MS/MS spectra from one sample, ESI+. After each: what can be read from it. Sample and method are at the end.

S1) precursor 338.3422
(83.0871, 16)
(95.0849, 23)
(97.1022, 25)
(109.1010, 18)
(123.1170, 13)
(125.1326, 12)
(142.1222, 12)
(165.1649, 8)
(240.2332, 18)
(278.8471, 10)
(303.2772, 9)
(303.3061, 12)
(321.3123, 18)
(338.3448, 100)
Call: Fragments with one fitting formula: 142.1222 C8H16NO+, 125.1326 C9H17+, 123.1170 C9H15+, 109.1010 C8H13+, 95.0849 C7H11+. It comes off at 470 s.

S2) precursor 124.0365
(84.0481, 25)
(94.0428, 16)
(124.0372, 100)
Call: Ion formula probably C4H7NNaO2+. A better scan would help confirm this. It comes off at 472 s.

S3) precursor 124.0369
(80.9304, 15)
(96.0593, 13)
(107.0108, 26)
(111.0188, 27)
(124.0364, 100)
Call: Ion formula probably C4H7NNaO2+. It comes off at 478 s.

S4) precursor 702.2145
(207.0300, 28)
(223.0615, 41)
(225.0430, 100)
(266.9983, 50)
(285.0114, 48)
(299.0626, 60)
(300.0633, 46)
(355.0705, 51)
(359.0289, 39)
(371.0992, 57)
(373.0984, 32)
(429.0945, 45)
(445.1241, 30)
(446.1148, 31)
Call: No annotation. It comes off at 487 s.

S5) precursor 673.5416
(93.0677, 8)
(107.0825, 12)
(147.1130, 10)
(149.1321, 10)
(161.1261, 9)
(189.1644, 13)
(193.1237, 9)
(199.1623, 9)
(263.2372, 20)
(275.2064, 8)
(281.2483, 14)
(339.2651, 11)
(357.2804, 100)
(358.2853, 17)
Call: The ion is C42H73O6+. A better scan would help confirm this. It comes off at 488 s.

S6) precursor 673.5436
(83.0850, 16) C6H11+
(95.0819, 17)
(147.1166, 22) C11H15+
(157.0163, 12)
(175.1492, 13)
(247.1676, 19) C16H23O2+
(311.2664, 18)
(355.2645, 15)
(357.2787, 100) C24H37O2+
(358.2768, 20)
(359.2863, 12)
(431.3131, 12) C27H43O4+
(459.3759, 13)
(670.4932, 12)
Call: Ion C42H73O6+, likely [M+H]+ of C42H72O6; structure open. Likely class: Steroids and steroid derivatives. A better scan would help confirm this. Estimated probability 0.82. It comes off at 489 s.

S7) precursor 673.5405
(145.0981, 5)
(147.1184, 9)
(245.1517, 8)
(281.2489, 6)
(309.2637, 12)
(310.2618, 6)
(319.2448, 6)
(337.2526, 11) C24H33O+
(355.2636, 100) C24H35O2+
(356.2676, 25)
(357.2807, 13)
(373.2724, 43) C24H37O3+
(374.2739, 7)
(637.5165, 15) C42H69O4+ (loss of 2 H2O)
Call: Ion C42H73O6+, likely [M+H]+ of C42H72O6; structure open. A better scan would help confirm this. Estimated probability 0.91. It comes off at 490 s.

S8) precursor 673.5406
(107.0845, 6) C8H11+
(163.1438, 6)
(283.2626, 7) C18H35O2+
(309.2598, 15)
(310.2588, 6)
(337.2491, 11)
(338.2542, 9)
(339.2657, 8)
(355.2636, 100) C24H35O2+
(356.2666, 28)
(357.2770, 26) C24H37O2+
(373.2737, 27) C24H37O3+
(374.2741, 8)
(637.5234, 7)
Call: Ion C42H73O6+, likely [M+H]+ of C42H72O6; structure open. A better scan would help confirm this. Estimated probability 0.91. It comes off at 491 s.
Candidates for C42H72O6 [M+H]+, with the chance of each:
- CCCCCCC(O)CCCCCCCCCCC(=O)OC1CCC2(C)C(CCC3C2CC(=O)C2(C)C(C(C)CCC(=O)O)CCC32)C1 (in silico), p=0.05
- CCCCCCCCC=CCCCCCCCC(=O)OC1CCC2(C)C(C1)CC(O)C1C2CC(O)C2(C)C(C(C)CCC(=O)O)CCC12, p=0.03
- CCCCCCC(O)CCCCCCCCCCC(=O)OC1CCC2(C)C(C1)C(=O)CC1C2CCC2(C)C(C(C)CCC(=O)O)CCC12 (in silico), p=0.03
- other, p=0.89

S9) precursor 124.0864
(84.0442, 6)
(107.0601, 14) C6H7N2+ (loss of NH3)
(124.0868, 100) C6H10N3+ precursor
Call: Ion C6H10N3+, likely [M+H]+ of C6H9N3; structure open. A better scan would help confirm this. Estimated probability 0.88. It comes off at 492 s.
Candidates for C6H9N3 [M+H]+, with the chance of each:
- 2-amino-4,6-dimethylpyrimidine, Cc1cc(C)nc(N)n1, p=0.32
- benzene-1,3,5-triamine, Nc1cc(N)cc(N)c1, p=0.08
- 2,5-dimethylpyrimidin-4-amine, Cc1ncc(C)c(N)n1, p=0.06
- other, p=0.54

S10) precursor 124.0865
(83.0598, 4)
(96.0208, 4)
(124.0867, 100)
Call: The ion is C6H10N3+. A better scan would help confirm this. It comes off at 493 s.

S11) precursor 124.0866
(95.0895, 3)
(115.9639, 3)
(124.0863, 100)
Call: The ion is C6H10N3+. A better scan would help confirm this. It comes off at 500 s.

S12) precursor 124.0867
(81.0720, 5)
(83.0599, 11) C4H7N2+ (loss of C2H3N)
(124.0879, 100) C6H10N3+ precursor
Call: The ion is C6H10N3+. A better scan would help confirm this. Estimated probability 0.97. It comes off at 502 s.

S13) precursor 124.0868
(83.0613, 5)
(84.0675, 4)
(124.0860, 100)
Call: The ion is C6H10N3+. A better scan would help confirm this. It comes off at 502 s.

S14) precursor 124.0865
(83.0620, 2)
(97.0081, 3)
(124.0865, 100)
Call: Ion formula probably C6H10N3+. A better scan would help confirm this. It comes off at 504 s.

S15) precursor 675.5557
(135.1148, 4)
(147.1170, 3)
(149.1308, 5)
(161.1335, 4)
(247.1687, 4) C16H23O2+
(265.2539, 7)
(283.2631, 35) C18H35O2+
(284.2652, 8)
(311.2742, 3)
(339.2693, 8)
(357.2782, 100) C24H37O2+
(358.2823, 29)
(359.2887, 3)
(375.2889, 6) C24H39O3+
Call: Ion C42H75O6+, likely [M+H]+ of C42H74O6; structure open. Estimated probability 0.88. It comes off at 507 s.
Candidates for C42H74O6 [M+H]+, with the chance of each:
- CCCCCCC(O)CCCCCCCCCCC(=O)OC1CCC2(C)C(CCC3C2CC(O)C2(C)C(C(C)CCC(=O)O)CCC32)C1 (in silico), p=0.08
- CCCCCCC(O)CCCCCCCCCCC(=O)OC1CCC2(C)C(C1)CC(O)C1C2CCC2(C)C(C(C)CCC(=O)O)CCC12 (in silico), p=0.06
- other, p=0.86

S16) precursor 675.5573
(149.1311, 4)
(161.1320, 3)
(265.2515, 7) C18H33O+
(283.2639, 26)
(284.2682, 6)
(339.2675, 11) C24H35O+
(340.2699, 3)
(357.2781, 100) C24H37O2+
(358.2816, 25)
(359.2853, 5)
(375.2897, 3)
Call: Ion C42H75O6+, likely [M+H]+ of C42H74O6; structure open. Estimated probability 0.89. It comes off at 507 s.
Candidates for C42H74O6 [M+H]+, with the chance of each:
- CCCCCCC(O)CCCCCCCCCCC(=O)OC1CCC2(C)C(CCC3C2CC(O)C2(C)C(C(C)CCC(=O)O)CCC32)C1 (in silico), p=0.08
- CCCCCCC(O)CCCCCCCCCCC(=O)OC1CCC2(C)C(C1)CC(O)C1C2CCC2(C)C(C(C)CCC(=O)O)CCC12 (in silico), p=0.06
- other, p=0.86

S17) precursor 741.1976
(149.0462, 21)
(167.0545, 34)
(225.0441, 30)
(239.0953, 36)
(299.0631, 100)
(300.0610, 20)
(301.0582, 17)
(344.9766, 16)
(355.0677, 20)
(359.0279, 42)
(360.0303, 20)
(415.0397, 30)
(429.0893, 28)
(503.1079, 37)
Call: Likely siloxane background ion. Estimated probability 0.95. It comes off at 518 s.

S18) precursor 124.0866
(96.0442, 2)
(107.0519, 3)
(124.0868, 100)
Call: The ion is C6H10N3+. A better scan would help confirm this. It comes off at 520 s.

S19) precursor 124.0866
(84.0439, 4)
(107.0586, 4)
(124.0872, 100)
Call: The ion is C6H10N3+. A better scan would help confirm this. It comes off at 521 s.

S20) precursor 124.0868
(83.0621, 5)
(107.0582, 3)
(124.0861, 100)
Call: The ion is C6H10N3+. A better scan would help confirm this. It comes off at 524 s.

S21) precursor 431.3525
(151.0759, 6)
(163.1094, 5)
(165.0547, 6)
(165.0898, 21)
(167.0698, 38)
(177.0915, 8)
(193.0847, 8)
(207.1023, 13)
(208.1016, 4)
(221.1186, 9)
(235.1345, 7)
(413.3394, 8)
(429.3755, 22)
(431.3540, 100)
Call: No annotation. It comes off at 527 s.

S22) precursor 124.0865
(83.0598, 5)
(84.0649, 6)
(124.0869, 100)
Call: The ion is C6H10N3+. A better scan would help confirm this. It comes off at 528 s.

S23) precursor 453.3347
(87.0433, 5) C4H7O2+
(109.1003, 5) C8H13+
(123.0423, 6) C5H8NaO2+
(131.0887, 5)
(151.1483, 4) C11H19+
(172.1338, 7)
(187.0358, 100) C9H8NaO3+
(188.0416, 5)
(205.0486, 9)
(206.0835, 6)
(312.3636, 5)
(415.3931, 6)
(451.2192, 4)
(453.3321, 44) C28H46NaO3+ precursor
Call: Ion formula probably C28H46NaO3+. This ion alone may not settle the call. Estimated probability 0.86. It comes off at 529 s.

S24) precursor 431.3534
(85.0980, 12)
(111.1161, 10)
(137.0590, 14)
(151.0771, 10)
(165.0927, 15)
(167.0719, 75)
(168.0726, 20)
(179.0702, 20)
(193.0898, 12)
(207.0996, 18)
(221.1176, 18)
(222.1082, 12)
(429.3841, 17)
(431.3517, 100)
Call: The ion is C28H47O3+. A better scan would help confirm this. It comes off at 529 s.

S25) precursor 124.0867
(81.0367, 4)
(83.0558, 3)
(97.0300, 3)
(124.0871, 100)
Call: Ion formula probably C6H10N3+. It comes off at 530 s.

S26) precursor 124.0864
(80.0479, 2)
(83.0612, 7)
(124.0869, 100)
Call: Ion formula probably C6H10N3+. A better scan would help confirm this. It comes off at 536 s.

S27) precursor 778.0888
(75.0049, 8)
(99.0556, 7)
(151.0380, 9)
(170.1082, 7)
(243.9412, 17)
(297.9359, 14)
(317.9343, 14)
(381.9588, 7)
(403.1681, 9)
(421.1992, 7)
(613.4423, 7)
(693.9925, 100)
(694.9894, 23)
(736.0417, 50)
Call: Mass differences fit C3H6 to 736.0417. Fragments with one fitting formula: 99.0556 C4H7N2O+. It comes off at 545 s.

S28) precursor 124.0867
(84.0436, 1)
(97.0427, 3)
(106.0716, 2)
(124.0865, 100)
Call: Ion formula probably C6H10N3+. It comes off at 545 s.

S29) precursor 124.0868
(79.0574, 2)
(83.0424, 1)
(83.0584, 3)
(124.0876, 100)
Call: Ion formula probably C6H10N3+. It comes off at 546 s.
